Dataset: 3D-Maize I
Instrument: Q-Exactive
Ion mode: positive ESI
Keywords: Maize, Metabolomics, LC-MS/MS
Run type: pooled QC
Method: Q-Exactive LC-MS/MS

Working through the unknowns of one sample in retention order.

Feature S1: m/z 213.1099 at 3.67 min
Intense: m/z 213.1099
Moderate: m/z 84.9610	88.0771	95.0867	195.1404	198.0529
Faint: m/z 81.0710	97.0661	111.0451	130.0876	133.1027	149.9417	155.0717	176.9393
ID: Ion formula probably C9H18NaO4+. This ion alone may not settle the call.

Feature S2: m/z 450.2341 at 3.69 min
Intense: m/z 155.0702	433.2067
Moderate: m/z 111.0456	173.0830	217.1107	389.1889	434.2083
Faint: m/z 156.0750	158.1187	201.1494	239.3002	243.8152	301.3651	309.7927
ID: Tentatively 1,4,7,14,17,20-hexaoxacyclohexacosane-8,13,21,26-tetrone, O=C1CCCCC(=O)OCCOCCOC(=O)CCCCC(=O)OCCOCCO1 (C20H32O10, [M+NH4]+). Likely class: Carboxylic acids and derivatives. This scan alone may not settle the call. (p = 0.68).
Fragment ions: 155.0702 = C8H11O3+ | 217.1107 = C13H15NO2+• | 433.2067 = C20H33O10+
Candidates for C20H32O10 [M+NH4]+, with the chance of each: 1,4,7,14,17,20-hexaoxacyclohexacosane-8,13,21,26-tetrone, O=C1CCCCC(=O)OCCOCCOC(=O)CCCCC(=O)OCCOCCO1, p=0.68 | other, p=0.32

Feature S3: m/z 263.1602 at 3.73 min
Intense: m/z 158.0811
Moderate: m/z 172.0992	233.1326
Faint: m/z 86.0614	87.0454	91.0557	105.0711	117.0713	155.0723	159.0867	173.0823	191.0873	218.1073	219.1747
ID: Ion formula probably C11H23N2O5+. This scan alone may not settle the call. (p = 0.81).
Fragment ions: 105.0711 = C8H9+ | 117.0713 = C9H9+ | 158.0811 = C7H12NO3+ | 172.0992 = C11H12N2+• | 173.0823 = C8H13O4+

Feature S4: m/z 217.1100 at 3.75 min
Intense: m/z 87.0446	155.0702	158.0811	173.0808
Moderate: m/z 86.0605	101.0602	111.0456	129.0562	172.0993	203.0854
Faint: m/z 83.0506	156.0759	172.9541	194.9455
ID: Small ions: 86.0605 C4H8NO+.

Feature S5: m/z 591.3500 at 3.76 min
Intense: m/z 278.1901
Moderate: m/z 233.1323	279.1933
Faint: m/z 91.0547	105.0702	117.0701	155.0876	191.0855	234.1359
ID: Small ions: 117.0701 C9H9+, 105.0702 C8H9+, 91.0547 C7H7+. Ranked ion formulas (unconfirmed): C29H55N2O6S2+ 0.44.

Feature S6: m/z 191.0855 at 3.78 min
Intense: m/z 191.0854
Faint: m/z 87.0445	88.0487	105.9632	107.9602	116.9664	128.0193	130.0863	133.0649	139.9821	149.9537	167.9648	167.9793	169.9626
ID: Ion formula probably C15H11+. Possibly formed in the source.

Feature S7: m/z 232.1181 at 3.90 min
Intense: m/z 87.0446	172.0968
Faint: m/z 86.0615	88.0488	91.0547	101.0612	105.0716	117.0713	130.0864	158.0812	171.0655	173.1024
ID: Tentatively 2-[acetyl(2-acetyloxyethyl)amino]ethyl acetate, CC(=O)OCCN(CCOC(C)=O)C(C)=O (C10H17NO5, [M+H]+). (p = 0.52).
Fragment ions: 87.0446 = C4H7O2+ | 91.0547 = C7H7+ | 130.0864 = C6H12NO2+ | 158.0812 = C7H12NO3+ | 171.0655 = C8H11O4+ | 172.0968 = C8H14NO3+
Candidates for C10H17NO5 [M+H]+, with the chance of each: 2-[acetyl(2-acetyloxyethyl)amino]ethyl acetate, CC(=O)OCCN(CCOC(C)=O)C(C)=O, p=0.52 | other, p=0.48

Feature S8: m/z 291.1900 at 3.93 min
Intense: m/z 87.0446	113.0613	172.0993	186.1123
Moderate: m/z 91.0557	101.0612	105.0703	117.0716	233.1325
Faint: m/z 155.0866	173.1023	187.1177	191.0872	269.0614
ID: Small ions: 105.0703 C8H9+, 87.0446 C4H7O2+.

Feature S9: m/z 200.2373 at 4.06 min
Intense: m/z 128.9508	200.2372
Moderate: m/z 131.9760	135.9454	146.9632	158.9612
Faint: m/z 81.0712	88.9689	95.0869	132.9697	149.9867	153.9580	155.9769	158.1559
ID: Ion formula probably C13H30N+. Much of the strong signal is not assigned to this ion.

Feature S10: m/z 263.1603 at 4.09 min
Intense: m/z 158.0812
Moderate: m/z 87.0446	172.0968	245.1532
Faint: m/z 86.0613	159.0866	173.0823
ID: Ion formula probably C11H23N2O5+. (p = 0.80).
Fragment ions: 86.0613 = C4H8NO+ | 87.0446 = C4H7O2+ | 158.0812 = C7H12NO3+ | 172.0968 = C8H14NO3+
Candidates, with the chance of each: NCCOCCOCCNC(=O)CCCC(=O)O as [M+H]+, p=0.06 | 2-(butanoylamino)-5-ethoxy-5-oxopentanoic acid, CCCC(=O)NC(CCC(=O)OCC)C(=O)O as [M+NH4]+, p=0.06 | other, p=0.88

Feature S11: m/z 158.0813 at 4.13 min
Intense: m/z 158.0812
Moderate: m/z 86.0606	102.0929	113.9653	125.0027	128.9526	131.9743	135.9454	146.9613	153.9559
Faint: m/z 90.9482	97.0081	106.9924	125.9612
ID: Ion formula probably C7H12NO3+. This ion alone may not settle the call. Much of the strong signal is not assigned to this ion.

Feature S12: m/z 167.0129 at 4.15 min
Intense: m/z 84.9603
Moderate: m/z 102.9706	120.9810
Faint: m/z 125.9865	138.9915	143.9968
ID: Reads as inorganic or metal-containing ion. (p = 0.80)

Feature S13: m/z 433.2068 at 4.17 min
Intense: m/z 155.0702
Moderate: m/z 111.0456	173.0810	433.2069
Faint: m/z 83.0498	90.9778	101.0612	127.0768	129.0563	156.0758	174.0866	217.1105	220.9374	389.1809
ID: Ion formula probably C20H33O10+. This ion alone may not settle the call. (p = 0.59).
Fragment ions: 83.0498 = C5H7O+ | 155.0702 = C8H11O3+ | 173.0810 = C8H13O4+ | 389.1809 = C18H29O9+ | 433.2069 = C20H33O10+ (precursor)

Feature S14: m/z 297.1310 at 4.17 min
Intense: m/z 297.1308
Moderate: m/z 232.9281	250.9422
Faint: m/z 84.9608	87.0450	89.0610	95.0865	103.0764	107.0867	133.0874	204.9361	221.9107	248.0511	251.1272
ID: Precursor loses CH2O2 to 251.1272. Small ions: 103.0764 C5H11O2+, 95.0865 C7H11+, 87.0450 C4H7O2+.

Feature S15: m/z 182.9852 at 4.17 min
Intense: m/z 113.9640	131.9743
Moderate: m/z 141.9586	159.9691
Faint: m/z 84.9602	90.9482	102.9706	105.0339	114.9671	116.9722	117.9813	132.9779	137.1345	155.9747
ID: Reads as inorganic or metal-containing ion. (p = 0.80)
